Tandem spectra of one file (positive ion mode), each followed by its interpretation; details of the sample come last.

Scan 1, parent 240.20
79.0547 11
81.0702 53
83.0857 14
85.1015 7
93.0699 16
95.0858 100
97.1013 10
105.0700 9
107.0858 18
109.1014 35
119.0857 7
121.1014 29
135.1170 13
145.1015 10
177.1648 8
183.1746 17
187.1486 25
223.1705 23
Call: No confident formula. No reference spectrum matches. Retention 512 s.

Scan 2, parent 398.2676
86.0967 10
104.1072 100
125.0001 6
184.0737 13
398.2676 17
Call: Fragments with one fitting formula: 104.1072 C5H14NO+, 86.0967 C5H12N+. No confident formula. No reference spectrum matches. Retention 466 s.

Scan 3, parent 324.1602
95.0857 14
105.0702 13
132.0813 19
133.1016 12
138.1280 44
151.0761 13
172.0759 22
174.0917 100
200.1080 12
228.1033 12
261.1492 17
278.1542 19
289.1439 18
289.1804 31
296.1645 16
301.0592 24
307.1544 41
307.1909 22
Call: Fragments with one fitting formula: 151.0761 C9H11O2+, 138.1280 C9H16N+, 133.1016 C10H13+, 132.0813 C9H10N+, 105.0702 C8H9+, 95.0857 C7H11+. No confident formula. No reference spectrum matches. Retention 459 s.

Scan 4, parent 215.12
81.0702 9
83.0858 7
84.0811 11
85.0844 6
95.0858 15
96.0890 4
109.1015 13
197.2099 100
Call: Fragments with one fitting formula: 109.1015 C8H13+, 95.0858 C7H11+, 84.0811 C5H10N+, 83.0858 C6H11+, 81.0702 C6H9+. No confident formula. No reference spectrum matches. Retention 469 s.

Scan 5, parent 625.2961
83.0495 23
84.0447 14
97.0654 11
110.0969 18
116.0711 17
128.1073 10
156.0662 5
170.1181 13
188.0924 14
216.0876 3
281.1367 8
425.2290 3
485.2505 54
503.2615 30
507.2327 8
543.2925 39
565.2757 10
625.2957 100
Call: Fragments with one fitting formula: 170.1181 C9H16NO2+, 156.0662 C7H10NO3+, 128.1073 C7H14NO+, 116.0711 C5H10NO2+, 110.0969 C7H12N+, 97.0654 C6H9O+, 84.0447 C4H6NO+, 83.0495 C5H7O+. No confident formula. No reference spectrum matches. Retention 472 s.

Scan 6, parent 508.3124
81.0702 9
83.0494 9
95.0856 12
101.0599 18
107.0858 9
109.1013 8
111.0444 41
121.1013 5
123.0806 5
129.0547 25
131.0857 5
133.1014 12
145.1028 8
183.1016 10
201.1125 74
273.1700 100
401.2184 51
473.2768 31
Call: Fragments with one fitting formula: 133.1014 C10H13+, 131.0857 C10H11+, 129.0547 C6H9O3+, 123.0806 C8H11O+, 121.1013 C9H13+, 111.0444 C6H7O2+, 109.1013 C8H13+, 107.0858 C8H11+, 101.0599 C5H9O2+, 95.0856 C7H11+, 83.0494 C5H7O+, 81.0702 C6H9+. No confident formula. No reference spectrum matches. Retention 524 s.

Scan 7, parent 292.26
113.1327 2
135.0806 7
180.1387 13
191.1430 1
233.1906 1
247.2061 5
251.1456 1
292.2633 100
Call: Fragments with one fitting formula: 113.1327 C8H17+. No confident formula. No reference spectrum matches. Retention 522 s.

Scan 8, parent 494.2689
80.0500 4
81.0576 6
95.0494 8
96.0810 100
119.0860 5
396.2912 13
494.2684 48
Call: Fragments with one fitting formula: 96.0810 C6H10N+, 95.0494 C6H7O+. No confident formula. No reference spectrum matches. Retention 463 s.

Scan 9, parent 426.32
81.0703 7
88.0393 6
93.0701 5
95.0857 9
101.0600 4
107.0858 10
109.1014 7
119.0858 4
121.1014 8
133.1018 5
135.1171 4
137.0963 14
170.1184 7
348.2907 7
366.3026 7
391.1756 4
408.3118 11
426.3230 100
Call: Fragments with one fitting formula: 170.1184 C9H16NO2+, 137.0963 C9H13O+, 135.1171 C10H15+, 133.1018 C10H13+, 121.1014 C9H13+, 119.0858 C9H11+, 109.1014 C8H13+, 107.0858 C8H11+, 101.0600 C5H9O2+, 95.0857 C7H11+, 93.0701 C7H9+, 88.0393 C3H6NO2+, 81.0703 C6H9+. No confident formula. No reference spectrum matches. Retention 467 s.

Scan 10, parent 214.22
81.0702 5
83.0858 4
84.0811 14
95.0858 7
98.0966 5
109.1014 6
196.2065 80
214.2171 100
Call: No confident formula. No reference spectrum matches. Retention 470 s.

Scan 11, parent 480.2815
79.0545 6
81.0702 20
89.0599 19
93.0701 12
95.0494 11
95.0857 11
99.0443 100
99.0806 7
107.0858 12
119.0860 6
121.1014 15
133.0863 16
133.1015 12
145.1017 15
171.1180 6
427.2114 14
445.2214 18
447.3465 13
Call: Fragments with one fitting formula: 145.1017 C11H13+, 133.1015 C10H13+, 133.0863 C6H13O3+, 121.1014 C9H13+, 119.0860 C9H11+, 107.0858 C8H11+, 99.0806 C6H11O+, 99.0443 C5H7O2+, 95.0857 C7H11+, 95.0494 C6H7O+, 93.0701 C7H9+, 89.0599 C4H9O2+, 81.0702 C6H9+, 79.0545 C6H7+. No confident formula. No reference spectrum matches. Retention 492 s.

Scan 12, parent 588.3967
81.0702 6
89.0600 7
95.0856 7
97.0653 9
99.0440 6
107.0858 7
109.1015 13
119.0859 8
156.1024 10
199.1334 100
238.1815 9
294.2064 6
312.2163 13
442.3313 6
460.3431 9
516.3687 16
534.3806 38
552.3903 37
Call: Fragments with one fitting formula: 156.1024 C8H14NO2+, 119.0859 C9H11+, 109.1015 C8H13+, 107.0858 C8H11+, 99.0440 C5H7O2+, 97.0653 C6H9O+, 95.0856 C7H11+, 89.0600 C4H9O2+, 81.0702 C6H9+. No confident formula. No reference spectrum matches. Retention 493 s.

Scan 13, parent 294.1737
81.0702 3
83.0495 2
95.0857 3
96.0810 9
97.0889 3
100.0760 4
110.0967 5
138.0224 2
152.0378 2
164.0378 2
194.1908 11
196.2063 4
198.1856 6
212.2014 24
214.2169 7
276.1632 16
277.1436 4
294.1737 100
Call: Fragments with one fitting formula: 110.0967 C7H12N+, 100.0760 C5H10NO+, 96.0810 C6H10N+, 95.0857 C7H11+, 83.0495 C5H7O+, 81.0702 C6H9+. No confident formula. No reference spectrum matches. Retention 449 s.

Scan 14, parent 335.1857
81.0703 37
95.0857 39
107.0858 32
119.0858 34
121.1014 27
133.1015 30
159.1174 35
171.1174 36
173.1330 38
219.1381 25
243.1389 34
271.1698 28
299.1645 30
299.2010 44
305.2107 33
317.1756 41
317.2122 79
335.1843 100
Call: Fragments with one fitting formula: 173.1330 C13H17+, 171.1174 C13H15+, 159.1174 C12H15+, 133.1015 C10H13+, 121.1014 C9H13+, 119.0858 C9H11+, 107.0858 C8H11+, 95.0857 C7H11+, 81.0703 C6H9+. No confident formula. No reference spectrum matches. Retention 490 s.

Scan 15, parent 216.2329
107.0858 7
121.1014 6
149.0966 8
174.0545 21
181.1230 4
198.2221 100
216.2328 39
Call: No confident formula. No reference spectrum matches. Retention 454 s.

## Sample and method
Source given for the study: environmental samples
Acquired on: Q Exactive
This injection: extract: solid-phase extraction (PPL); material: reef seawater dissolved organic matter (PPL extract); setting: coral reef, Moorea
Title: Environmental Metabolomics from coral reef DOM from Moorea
